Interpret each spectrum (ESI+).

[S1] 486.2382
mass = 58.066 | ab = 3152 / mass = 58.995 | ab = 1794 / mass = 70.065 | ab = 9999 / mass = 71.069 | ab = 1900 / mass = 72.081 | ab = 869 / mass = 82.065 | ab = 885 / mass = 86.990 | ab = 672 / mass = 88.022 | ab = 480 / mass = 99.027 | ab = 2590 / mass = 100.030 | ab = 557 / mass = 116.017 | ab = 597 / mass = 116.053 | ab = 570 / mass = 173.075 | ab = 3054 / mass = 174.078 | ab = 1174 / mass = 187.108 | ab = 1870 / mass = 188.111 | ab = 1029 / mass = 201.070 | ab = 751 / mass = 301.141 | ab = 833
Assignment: Low-mass fragments fit 82.065 C5H8N+, 72.081 C4H10N+, 70.065 C4H8N+, 58.066 C3H8N+. Elutes at 109 s. Energy setting: 53.

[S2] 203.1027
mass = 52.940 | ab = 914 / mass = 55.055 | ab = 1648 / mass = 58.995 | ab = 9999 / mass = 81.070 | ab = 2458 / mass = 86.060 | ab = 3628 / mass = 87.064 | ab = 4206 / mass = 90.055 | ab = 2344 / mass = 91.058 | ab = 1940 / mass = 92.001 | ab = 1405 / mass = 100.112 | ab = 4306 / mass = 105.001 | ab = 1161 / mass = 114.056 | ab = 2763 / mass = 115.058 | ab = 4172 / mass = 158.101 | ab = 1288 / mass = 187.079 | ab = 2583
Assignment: Ion formula probably C8H15N2O4+. Much of the strong signal is not assigned to this ion. Elutes at 112 s. Energy setting: 53.

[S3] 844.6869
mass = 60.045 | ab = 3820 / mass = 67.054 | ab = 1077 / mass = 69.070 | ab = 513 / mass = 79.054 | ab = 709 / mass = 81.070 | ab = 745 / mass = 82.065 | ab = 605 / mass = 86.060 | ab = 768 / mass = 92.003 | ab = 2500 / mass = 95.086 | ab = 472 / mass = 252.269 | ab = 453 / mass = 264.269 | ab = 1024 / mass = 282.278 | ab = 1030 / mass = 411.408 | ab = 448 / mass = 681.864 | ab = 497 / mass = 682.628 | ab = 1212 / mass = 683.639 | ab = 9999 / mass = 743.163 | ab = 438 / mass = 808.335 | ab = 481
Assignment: Ion formula probably C48H94NO10+. Elutes at 125 s. Energy setting: 53.

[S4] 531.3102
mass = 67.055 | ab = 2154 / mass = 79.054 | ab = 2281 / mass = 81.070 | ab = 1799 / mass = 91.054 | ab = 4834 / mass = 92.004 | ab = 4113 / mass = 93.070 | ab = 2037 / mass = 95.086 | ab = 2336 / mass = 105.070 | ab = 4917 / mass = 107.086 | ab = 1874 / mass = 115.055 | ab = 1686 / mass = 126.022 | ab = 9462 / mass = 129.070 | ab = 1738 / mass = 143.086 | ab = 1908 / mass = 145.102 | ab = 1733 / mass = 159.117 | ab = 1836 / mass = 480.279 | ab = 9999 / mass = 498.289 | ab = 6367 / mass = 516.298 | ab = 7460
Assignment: Candidate ion formulas, none certain: C26H47N2O7S+ (96% of fragment height). Assuming C26H47N2O7S+: peaks explained: 159.117 C12H15+, 145.102 C11H13+, 143.086 C11H11+, 129.070 C10H9+, 126.022 C2H8NO3S+, 115.055 C9H7+, 107.086 C8H11+, 105.070 C8H9+, 95.086 C7H11+, 93.070 C7H9+, 91.054 C7H7+, 81.070 C6H9+, 79.054 C6H7+, 67.055 C5H7+. Elutes at 128 s. Energy setting: 53.

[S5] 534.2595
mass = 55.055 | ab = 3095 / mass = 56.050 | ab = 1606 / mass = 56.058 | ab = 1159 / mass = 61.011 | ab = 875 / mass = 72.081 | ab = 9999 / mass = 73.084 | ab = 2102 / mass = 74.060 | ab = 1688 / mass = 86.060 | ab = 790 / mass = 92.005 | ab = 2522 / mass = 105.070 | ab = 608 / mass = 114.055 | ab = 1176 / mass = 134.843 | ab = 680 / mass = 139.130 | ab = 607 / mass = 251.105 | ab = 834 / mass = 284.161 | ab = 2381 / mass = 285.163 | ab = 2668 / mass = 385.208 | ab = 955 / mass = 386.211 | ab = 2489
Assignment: Ion formula probably C22H40N5O8S+. Estimated probability 0.66. Elutes at 129 s. Energy setting: 53.
Peaks:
- 386.211: C18H32N3O4S+
- 385.208: C17H29N4O6+
- 285.163: C14H25N2O2S+
- 284.161: C13H22N3O4+
- 114.055: C5H8NO2+
- 105.070: C8H9+
- 86.060: C4H8NO+
- 74.060: C3H8NO+
- 72.081: C4H10N+
- 61.011: C2H5S+
- 56.050: C3H6N+
- 55.055: C4H7+

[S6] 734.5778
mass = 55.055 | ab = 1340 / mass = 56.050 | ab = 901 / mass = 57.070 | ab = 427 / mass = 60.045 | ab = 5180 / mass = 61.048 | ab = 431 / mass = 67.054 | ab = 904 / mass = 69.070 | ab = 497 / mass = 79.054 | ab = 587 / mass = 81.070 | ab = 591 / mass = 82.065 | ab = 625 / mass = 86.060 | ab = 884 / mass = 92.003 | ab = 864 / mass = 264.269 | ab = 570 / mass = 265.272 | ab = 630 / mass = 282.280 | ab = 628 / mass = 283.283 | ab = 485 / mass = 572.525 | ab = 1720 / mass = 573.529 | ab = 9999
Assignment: Ion formula probably C40H80NO10+. Elutes at 135 s. Energy setting: 53.

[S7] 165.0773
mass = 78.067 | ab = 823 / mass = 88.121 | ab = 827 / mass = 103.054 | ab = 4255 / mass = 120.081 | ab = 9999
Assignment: The ion is C7H9N4O+. This scan alone may not settle the call. Much of the strong signal is not assigned to this ion. Elutes at 135 s. Energy setting: 53.

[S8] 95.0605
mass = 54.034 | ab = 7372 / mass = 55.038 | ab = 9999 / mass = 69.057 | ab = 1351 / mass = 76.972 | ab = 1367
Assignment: Ion formula probably C5H7N2+. Much of the strong signal is not assigned to this ion. Elutes at 136 s. Energy setting: 53.

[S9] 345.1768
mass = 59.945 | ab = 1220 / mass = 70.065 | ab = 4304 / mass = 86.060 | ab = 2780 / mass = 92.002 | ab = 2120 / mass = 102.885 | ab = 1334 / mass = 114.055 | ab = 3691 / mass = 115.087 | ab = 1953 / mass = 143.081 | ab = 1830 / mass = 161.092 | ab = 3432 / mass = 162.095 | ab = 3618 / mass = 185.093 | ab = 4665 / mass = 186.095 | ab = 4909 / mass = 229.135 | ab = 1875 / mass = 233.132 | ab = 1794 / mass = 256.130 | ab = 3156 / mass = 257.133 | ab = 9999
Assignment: The ion is C14H25N4O6+. Elutes at 148 s. Energy setting: 53.

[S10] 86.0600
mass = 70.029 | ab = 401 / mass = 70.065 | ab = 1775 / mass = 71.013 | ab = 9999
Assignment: Ion formula probably C4H8NO+. Much of the strong signal is not assigned to this ion. Elutes at 149 s. Energy setting: 53.

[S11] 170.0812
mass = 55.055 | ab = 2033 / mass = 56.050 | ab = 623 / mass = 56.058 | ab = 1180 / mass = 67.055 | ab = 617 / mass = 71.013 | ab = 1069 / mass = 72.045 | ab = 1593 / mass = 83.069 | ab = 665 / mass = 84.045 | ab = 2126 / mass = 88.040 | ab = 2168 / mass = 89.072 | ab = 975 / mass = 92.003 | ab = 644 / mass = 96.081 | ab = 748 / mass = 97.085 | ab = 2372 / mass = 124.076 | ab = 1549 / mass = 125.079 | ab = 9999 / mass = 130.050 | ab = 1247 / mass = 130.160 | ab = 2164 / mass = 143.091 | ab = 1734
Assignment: The ion is C8H12NO3+. Much of the strong signal is not assigned to this ion. Elutes at 158 s. Energy setting: 53.

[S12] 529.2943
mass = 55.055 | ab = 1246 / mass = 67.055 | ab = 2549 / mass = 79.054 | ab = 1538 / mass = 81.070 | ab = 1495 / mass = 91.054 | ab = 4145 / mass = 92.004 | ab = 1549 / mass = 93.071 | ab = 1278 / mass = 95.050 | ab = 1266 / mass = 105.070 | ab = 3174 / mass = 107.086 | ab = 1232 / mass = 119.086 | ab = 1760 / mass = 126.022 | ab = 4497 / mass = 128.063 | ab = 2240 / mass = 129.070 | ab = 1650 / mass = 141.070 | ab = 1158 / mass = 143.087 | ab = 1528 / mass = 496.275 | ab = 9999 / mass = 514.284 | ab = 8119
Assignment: Low-mass fragments fit 141.070 C11H9+, 129.070 C10H9+, 107.086 C8H11+, 105.070 C8H9+, 95.050 C6H7O+, 91.054 C7H7+, 81.070 C6H9+, 79.054 C6H7+, 67.055 C5H7+, 55.055 C4H7+. Candidate ion formulas, none certain: C26H45N2O7S+ (76% of fragment height). Elutes at 159 s. Energy setting: 53.

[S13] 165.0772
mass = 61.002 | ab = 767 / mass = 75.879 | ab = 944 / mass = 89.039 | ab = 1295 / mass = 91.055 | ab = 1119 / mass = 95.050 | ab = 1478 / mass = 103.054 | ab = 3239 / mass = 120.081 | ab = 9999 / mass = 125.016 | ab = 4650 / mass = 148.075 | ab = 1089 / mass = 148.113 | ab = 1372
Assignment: The ion is C7H9N4O+. This scan alone may not settle the call. Much of the strong signal is not assigned to this ion. Elutes at 159 s. Energy setting: 53.

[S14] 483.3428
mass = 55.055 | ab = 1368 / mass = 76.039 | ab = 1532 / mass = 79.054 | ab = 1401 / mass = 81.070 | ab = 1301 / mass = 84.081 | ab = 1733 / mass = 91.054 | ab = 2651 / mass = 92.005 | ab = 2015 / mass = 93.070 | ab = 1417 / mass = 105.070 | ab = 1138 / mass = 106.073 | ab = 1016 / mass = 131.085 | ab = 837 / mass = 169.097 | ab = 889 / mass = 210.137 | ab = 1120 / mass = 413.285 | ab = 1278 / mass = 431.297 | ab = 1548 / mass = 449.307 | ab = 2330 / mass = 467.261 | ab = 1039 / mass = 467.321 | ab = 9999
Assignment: Ion formula probably C26H47N2O6+. Elutes at 162 s. Energy setting: 53.

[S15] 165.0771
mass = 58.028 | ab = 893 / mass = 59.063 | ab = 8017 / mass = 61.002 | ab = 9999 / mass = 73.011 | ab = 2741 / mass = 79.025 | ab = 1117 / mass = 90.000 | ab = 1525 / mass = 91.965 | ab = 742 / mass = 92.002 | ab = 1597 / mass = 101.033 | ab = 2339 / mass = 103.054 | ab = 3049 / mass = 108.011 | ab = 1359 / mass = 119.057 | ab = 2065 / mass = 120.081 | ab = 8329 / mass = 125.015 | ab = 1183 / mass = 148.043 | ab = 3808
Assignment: Ion formula probably C7H9N4O+. This scan alone may not settle the call. Much of the strong signal is not assigned to this ion. Elutes at 165 s. Energy setting: 53.

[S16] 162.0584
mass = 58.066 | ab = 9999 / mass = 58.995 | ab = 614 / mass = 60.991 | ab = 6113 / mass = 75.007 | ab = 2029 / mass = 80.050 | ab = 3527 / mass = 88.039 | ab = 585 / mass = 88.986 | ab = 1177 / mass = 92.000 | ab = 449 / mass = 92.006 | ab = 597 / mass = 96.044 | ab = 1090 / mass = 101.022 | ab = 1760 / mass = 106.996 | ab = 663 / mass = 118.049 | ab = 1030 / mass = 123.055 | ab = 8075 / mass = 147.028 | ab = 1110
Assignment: Ion formula probably C6H12NO2S+. Much of the strong signal is not assigned to this ion. Elutes at 171 s. Energy setting: 53.

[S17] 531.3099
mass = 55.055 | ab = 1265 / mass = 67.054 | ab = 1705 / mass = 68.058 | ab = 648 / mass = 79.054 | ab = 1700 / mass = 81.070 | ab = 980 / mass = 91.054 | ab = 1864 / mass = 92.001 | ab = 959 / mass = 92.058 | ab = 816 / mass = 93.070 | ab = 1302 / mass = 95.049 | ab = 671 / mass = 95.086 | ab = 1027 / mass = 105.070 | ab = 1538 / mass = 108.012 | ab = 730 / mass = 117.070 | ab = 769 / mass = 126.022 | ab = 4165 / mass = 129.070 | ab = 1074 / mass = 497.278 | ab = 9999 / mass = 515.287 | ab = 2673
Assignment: Ion formula probably C26H47N2O7S+. This ion alone may not settle the call. Estimated probability 0.75. Elutes at 175 s. Energy setting: 53.
Peaks:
- 129.070: C10H9+
- 126.022: C2H8NO3S+
- 117.070: C9H9+
- 108.012: C2H6NO2S+
- 105.070: C8H9+
- 95.086: C7H11+
- 95.049: C6H7O+
- 93.070: C7H9+
- 91.054: C7H7+
- 81.070: C6H9+
- 79.054: C6H7+
- 67.054: C5H7+
- 55.055: C4H7+

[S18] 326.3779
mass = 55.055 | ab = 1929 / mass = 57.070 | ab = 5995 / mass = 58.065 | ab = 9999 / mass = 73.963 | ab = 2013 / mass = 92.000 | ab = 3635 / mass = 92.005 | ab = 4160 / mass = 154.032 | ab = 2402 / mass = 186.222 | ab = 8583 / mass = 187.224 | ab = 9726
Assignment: Likely Didecyl-dimethylammonium, CCCCCCCCCC[N+](C)(C)CCCCCCCCCC or a close isomer (C22H48N, [M]+). Class: Organonitrogen compounds. Estimated probability 0.71. Elutes at 184 s. Energy setting: 53.
Peaks:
- 186.222: C12H28N+
- 58.065: C3H8N+
- 57.070: C4H9+
- 55.055: C4H7+
Possible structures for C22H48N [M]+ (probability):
- Didecyl-dimethylammonium, CCCCCCCCCC[N+](C)(C)CCCCCCCCCC: 71%
- something else: 29%

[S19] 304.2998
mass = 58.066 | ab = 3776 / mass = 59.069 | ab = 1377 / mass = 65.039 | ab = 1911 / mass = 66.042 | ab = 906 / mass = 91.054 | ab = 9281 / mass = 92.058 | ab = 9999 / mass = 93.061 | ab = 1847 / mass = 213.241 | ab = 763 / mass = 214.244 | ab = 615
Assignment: The ion is C21H38N+. Class: Benzene and substituted derivatives. Estimated probability 0.99. Elutes at 188 s. Energy setting: 53.
Peaks:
- 91.054: C7H7+
- 65.039: C5H5+
- 58.066: C3H8N+

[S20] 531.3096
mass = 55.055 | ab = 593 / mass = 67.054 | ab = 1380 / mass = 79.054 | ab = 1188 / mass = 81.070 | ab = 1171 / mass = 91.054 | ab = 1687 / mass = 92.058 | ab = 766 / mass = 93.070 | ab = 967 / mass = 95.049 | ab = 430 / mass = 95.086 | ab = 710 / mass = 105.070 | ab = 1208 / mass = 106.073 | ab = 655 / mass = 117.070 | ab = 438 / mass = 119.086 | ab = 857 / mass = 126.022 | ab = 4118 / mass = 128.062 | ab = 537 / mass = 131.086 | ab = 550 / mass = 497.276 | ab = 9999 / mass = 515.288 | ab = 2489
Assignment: Low-mass fragments fit 131.086 C10H11+, 119.086 C9H11+, 105.070 C8H9+, 95.086 C7H11+, 93.070 C7H9+, 91.054 C7H7+, 81.070 C6H9+, 79.054 C6H7+, 67.054 C5H7+, 55.055 C4H7+. Elutes at 197 s. Energy setting: 53.

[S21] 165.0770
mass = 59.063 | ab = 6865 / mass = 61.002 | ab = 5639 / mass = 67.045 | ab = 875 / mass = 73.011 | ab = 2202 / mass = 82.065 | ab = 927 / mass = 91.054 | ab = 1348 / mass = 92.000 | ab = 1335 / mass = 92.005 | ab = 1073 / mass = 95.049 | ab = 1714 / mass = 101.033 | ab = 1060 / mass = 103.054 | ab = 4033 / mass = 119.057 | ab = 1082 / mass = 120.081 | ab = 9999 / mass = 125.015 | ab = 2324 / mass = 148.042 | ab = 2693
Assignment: The ion is C7H9N4O+. This scan alone may not settle the call. Much of the strong signal is not assigned to this ion. Elutes at 200 s. Energy setting: 53.

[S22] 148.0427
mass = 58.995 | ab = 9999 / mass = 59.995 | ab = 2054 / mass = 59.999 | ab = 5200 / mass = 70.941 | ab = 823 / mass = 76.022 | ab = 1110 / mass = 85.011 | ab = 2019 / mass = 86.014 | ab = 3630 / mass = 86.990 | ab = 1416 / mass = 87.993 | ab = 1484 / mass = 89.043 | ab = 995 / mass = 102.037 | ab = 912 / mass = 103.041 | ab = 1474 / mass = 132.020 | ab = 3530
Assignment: Ion C5H10NO2S+, likely [M+H]+ of C5H9NO2S; structure open. Estimated probability 0.72. Elutes at 220 s. Energy setting: 53.
Peaks:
- 102.037: C4H8NS+ (CH2O2 lost)
- 89.043: C4H9S+ (CHNO2 lost)
- 86.990: C3H3OS+ (C2H7NO lost)
- 85.011: C4H5S+ (CH5NO2 lost)
- 76.022: C2H6NS+ (C3H4O2 lost)
- 58.995: C2H3S+ (C3H7NO2 lost)
Possible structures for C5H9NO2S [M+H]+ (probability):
- S-Vinylcysteine, C=CSCC(N)C(=O)O: 13%
- 2-methyl-1,3-thiazolidine-4-carboxylic acid, CC1NC(C(=O)O)CS1: 6%
- something else: 81%

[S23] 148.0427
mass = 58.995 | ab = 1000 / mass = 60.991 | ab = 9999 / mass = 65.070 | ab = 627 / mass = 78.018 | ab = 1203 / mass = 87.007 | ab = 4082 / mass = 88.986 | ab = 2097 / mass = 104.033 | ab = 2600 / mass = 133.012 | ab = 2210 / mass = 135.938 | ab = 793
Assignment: The ion is C5H10NO2S+. This scan alone may not settle the call. Much of the strong signal is not assigned to this ion. Elutes at 220 s. Energy setting: 53.

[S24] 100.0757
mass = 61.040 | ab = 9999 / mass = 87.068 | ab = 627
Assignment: Ion formula probably C5H10NO+. Much of the strong signal is not assigned to this ion. Elutes at 220 s. Energy setting: 53.

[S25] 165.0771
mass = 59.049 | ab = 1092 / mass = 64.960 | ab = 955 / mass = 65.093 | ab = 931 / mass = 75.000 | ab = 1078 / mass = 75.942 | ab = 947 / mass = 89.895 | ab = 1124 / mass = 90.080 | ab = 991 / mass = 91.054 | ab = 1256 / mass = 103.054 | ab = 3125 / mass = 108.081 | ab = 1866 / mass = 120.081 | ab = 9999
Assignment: The ion is C7H9N4O+. This scan alone may not settle the call. Much of the strong signal is not assigned to this ion. Elutes at 230 s. Energy setting: 53.

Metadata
Instrument: Thermo Q Exactive Orbitrap
Run type: pooled QC
Sample metadata: treatment group: Quality Control; chromatography: HILIC; Merck SeQuant ZIC-HILIC (150 x 2.1 mm, 5 µm); material: Duodenum; sample source: Quality Control
Project: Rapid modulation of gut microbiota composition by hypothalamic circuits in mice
